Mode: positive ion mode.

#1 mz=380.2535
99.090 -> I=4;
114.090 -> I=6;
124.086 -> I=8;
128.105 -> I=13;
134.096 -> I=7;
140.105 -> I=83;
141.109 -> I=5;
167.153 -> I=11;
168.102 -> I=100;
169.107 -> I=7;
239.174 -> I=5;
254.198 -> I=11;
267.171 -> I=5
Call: Tentative composition C20H34N3O4+. tR 8.0 min.
Annotated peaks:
99.090 = C5H11N2+
114.090 = C6H12NO+
124.086 = C6H10N3+
128.105 = C7H14NO+
134.096 = C9H12N+
140.105 = C8H14NO+
167.153 = C10H19N2+
168.102 = C9H14NO2+
239.174 = C13H23N2O2+
267.171 = C19H23O+

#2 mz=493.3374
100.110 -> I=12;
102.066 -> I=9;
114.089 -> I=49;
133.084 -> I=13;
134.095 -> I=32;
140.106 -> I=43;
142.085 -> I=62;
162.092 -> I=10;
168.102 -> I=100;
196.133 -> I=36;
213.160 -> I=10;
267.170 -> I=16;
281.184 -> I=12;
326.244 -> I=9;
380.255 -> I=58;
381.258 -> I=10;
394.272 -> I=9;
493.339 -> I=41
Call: Small ions: 100.110 C6H14N+. No formula scored well. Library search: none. tR 8.3 min.

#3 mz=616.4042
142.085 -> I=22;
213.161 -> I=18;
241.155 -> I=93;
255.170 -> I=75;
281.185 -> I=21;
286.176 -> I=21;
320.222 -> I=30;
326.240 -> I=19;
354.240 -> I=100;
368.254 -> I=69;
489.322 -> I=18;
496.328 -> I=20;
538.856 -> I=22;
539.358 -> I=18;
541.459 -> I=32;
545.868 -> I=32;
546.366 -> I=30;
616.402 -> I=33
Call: Tentative formulas, best first: C32H58NO10+, score 0.13. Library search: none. tR 10.8 min.

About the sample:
Organism: Xenorhabdus
Mass spectrometer: impact
Preparation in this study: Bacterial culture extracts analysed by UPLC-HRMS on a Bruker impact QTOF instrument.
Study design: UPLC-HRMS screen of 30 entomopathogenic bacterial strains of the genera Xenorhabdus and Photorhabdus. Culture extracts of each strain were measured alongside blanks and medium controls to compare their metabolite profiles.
Title: Xenorhabdus Photorhabdus GoetheUni
Tags: Xenorhabdus, Photorhabus
Repository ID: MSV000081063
